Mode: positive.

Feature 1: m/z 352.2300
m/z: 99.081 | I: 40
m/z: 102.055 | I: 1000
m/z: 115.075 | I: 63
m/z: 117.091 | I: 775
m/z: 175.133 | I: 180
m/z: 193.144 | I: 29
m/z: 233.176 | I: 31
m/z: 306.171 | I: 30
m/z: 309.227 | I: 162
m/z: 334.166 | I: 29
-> Ranked ion formulas (unconfirmed): C20H34NO2S+ (55% of fragment height). By mass alone: 117.091 C6H13O2+, 115.075 C6H11O2+, 102.055 C4H8NO2+. Eluted at 5.7 min.

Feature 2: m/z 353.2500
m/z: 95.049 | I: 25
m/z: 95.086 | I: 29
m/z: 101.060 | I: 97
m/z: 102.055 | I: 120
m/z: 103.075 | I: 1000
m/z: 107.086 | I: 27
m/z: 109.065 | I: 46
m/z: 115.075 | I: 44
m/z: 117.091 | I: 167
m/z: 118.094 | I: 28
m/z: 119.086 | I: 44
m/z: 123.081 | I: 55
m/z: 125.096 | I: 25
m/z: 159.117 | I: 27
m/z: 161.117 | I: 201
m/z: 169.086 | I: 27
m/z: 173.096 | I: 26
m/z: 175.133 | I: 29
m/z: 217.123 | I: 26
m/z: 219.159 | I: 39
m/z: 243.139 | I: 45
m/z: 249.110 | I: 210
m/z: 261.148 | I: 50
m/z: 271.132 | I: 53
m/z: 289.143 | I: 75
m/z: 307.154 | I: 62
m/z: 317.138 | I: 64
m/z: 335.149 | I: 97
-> By mass alone: 123.081 C8H11O+, 117.091 C6H13O2+, 103.075 C5H11O2+, 102.055 C4H8NO2+, 101.060 C5H9O2+. Eluted at 5.8 min.

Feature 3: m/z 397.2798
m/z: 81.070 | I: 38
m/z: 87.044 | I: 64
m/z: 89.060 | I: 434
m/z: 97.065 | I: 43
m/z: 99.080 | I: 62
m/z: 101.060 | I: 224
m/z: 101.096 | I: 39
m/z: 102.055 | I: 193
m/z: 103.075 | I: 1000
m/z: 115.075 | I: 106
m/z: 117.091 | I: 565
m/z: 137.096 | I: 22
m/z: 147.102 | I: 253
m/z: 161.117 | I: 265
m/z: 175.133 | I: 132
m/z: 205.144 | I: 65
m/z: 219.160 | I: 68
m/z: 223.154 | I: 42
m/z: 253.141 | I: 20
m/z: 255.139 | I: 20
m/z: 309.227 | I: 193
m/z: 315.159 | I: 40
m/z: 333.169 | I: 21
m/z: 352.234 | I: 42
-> Ion C19H41O8+, likely [M+H]+ of C19H40O8; structure open. (p = 0.89). Eluted at 5.7 min.
Annotated peaks: 87.044 = C4H7O2+ | 89.060 = C4H9O2+ | 97.065 = C6H9O+ | 99.080 = C6H11O+ | 101.060 = C5H9O2+ | 103.075 = C5H11O2+ | 115.075 = C6H11O2+ | 117.091 = C6H13O2+ | 147.102 = C7H15O3+ | 161.117 = C8H17O3+ | 175.133 = C9H19O3+ | 205.144 = C10H21O4+ | 219.160 = C11H23O4+ | 223.154 = C10H23O5+ | 309.227 = C15H33O6+

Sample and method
Source: Pseudo-nitzschia subpacifica
Mass spectrometer: Q-Exactive
Preparation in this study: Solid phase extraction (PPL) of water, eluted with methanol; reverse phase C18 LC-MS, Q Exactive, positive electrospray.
Material: culture dissolved organic matter
Extract: unfiltered
Dataset: Pseudonitzschia Metabolomes
Accession: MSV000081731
